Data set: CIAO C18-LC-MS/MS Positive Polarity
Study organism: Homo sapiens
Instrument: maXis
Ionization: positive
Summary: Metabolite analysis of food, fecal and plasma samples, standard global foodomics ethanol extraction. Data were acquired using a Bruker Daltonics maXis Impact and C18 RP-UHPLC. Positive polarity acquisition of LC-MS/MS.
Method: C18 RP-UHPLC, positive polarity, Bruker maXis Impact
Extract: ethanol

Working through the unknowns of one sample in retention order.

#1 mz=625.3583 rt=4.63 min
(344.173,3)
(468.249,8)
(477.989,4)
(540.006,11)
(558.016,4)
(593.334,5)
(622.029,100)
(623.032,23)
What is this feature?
Ion formula C34H49N4O7+; adduct and structure open. A better scan would help confirm this. Much of the strong signal is not assigned to this ion.

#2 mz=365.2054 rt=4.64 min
(95.083,10)
(106.064,9) C7H8N+
(111.083,6)
(123.041,9)
(123.079,8)
(134.057,6)
(136.074,16) C8H10NO+
(138.089,14)
(139.004,9)
(148.073,71)
(149.079,12)
(150.056,8)
(151.036,7)
(152.070,13) C8H10NO2+
(153.052,7) C8H9O3+
(166.085,100) C9H12NO2+ (C10H17NO3 lost)
(167.092,8)
(176.070,12) C10H10NO2+ (C9H19NO3 lost)
(181.082,6)
(191.066,8)
(194.080,27) C10H12NO3+ (C9H17NO2 lost)
(195.083,8)
(231.149,32)
(238.105,8) C12H16NO4+ (C7H13NO lost)
(259.148,6)
(273.156,10) C16H21N2O2+ (C3H8O3 lost)
(307.149,10)
(363.177,10)
What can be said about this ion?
Ion formula probably C19H29N2O5+. A better scan would help confirm this.

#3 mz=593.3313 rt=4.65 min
(343.165,48) C22H21N3O+•
(344.172,100) C22H22N3O+
(345.175,20)
(468.249,21) C31H34NO3+ (C2H11N3O3 lost)
(469.255,18) C28H37O6+ (C5H8N4 lost)
(470.260,5)
(593.333,42) C33H45N4O6+ (precursor)
Which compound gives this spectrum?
Ion C33H45N4O6+, likely [M+H]+ of C33H44N4O6; structure open. Class: Tetrapyrroles and derivatives.
Structure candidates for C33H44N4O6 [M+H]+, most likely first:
- CCC1=C(C)C(Cc2[nH]c(C=C3N=C(CC4NC(=O)C(C)C4CC)C(C)=C3CCC(=O)O)c(CCC(=O)O)c2C)NC1=O (in silico), p=0.16
- not listed, p=0.84

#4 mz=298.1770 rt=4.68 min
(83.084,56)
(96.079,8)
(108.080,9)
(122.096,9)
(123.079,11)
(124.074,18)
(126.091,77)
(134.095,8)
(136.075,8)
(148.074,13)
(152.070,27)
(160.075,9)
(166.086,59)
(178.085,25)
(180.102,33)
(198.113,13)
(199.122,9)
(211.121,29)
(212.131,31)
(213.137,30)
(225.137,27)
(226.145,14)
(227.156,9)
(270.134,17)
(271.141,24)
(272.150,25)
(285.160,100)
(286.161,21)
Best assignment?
By mass alone: 134.095 C9H12N+, 126.091 C7H12NO+, 122.096 C8H12N+, 108.080 C7H10N+, 83.084 C6H11+.

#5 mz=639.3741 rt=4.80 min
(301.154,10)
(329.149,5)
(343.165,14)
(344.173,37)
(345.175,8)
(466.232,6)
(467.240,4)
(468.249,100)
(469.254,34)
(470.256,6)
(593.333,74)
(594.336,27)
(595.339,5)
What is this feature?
Ion C35H51N4O7+, likely [M+H]+ of C35H50N4O7; structure open.

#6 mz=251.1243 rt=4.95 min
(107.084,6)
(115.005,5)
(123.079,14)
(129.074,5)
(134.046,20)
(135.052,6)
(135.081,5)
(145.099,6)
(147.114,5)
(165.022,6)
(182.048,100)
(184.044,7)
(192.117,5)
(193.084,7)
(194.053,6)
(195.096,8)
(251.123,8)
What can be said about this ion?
Ion formula probably C12H20NaO4+. A better scan would help confirm this. Much of the strong signal is not assigned to this ion.

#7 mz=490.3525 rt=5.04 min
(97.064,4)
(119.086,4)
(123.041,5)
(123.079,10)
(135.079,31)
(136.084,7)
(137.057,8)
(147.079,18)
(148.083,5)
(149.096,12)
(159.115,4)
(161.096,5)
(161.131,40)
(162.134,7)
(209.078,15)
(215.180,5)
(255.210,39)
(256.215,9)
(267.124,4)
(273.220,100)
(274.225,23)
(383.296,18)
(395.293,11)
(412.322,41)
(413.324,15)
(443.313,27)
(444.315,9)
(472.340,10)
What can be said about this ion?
Ion formula C29H48NO5+; adduct and structure open.

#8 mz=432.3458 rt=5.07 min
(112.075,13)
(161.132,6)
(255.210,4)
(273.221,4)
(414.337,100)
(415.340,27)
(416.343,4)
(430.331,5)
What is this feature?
Ion formula C27H46NO3+; adduct and structure open. A better scan would help confirm this.

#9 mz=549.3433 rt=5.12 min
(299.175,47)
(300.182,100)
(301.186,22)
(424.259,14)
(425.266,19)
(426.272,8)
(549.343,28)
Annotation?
Ion formula C32H45N4O4+; adduct and structure open. A better scan would help confirm this.

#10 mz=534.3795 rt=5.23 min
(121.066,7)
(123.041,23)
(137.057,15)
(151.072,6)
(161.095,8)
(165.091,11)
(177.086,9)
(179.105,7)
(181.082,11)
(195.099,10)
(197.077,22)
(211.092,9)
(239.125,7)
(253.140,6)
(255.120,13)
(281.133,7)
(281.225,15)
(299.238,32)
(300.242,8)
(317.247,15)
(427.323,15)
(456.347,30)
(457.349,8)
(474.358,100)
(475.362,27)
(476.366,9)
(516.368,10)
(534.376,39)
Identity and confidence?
Unassigned.

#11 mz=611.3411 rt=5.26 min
(108.080,10) C7H10N+
(123.040,7)
(126.089,4)
(137.054,5)
(148.075,9) C9H10NO+
(150.090,42) C9H12NO+
(166.085,24) C9H12NO2+
(168.101,100) C9H14NO2+
(169.104,6)
(180.101,9) C10H14NO2+
(181.084,4)
(223.095,4)
(233.160,4)
(237.112,5)
(267.119,5)
(273.156,6) C16H21N2O2+
(275.175,48)
(276.177,12)
(291.170,7)
(293.185,90) C19H23N3+•
(294.188,20)
(311.148,5) C17H19N4O2+
(323.141,4) C24H19O+
(327.178,4)
(337.161,4)
(341.157,3)
(367.175,4)
(381.189,3)
Annotation?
Ion C33H47N4O7+, likely [M+H]+ of C33H46N4O7; structure open. Class: Tetrapyrroles and derivatives.

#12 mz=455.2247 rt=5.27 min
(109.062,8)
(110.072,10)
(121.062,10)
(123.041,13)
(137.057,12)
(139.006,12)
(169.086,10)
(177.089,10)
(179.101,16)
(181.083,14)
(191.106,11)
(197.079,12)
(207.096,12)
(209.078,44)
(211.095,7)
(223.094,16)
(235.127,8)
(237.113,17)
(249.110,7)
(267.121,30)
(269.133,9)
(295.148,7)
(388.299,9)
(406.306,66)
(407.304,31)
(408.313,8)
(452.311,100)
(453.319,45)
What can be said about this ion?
Unknown.

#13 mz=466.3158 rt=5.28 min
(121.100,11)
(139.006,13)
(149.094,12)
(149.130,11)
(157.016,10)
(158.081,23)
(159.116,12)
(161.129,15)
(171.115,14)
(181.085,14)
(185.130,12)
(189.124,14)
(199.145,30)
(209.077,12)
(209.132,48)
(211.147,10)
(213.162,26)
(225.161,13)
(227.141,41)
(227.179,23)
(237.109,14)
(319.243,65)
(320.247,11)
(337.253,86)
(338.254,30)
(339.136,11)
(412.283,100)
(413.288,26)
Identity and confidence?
Ion formula C26H44NO6+; adduct and structure open. A better scan would help confirm this.

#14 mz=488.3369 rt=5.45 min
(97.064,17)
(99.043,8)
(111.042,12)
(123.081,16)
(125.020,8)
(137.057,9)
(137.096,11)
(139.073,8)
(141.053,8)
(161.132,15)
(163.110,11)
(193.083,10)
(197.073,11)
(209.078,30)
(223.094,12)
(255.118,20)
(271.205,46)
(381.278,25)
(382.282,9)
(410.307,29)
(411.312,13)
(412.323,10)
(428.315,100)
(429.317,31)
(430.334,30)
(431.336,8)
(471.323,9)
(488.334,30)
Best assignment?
Ion formula probably C29H46NO5+.

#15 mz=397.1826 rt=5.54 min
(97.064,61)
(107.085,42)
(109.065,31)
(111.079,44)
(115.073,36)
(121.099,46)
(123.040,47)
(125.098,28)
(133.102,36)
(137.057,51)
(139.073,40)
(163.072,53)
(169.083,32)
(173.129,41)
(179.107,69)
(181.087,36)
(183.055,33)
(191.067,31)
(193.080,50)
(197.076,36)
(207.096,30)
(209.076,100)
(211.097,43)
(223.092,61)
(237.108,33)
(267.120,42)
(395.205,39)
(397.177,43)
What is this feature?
By mass alone: 107.085 C8H11+.
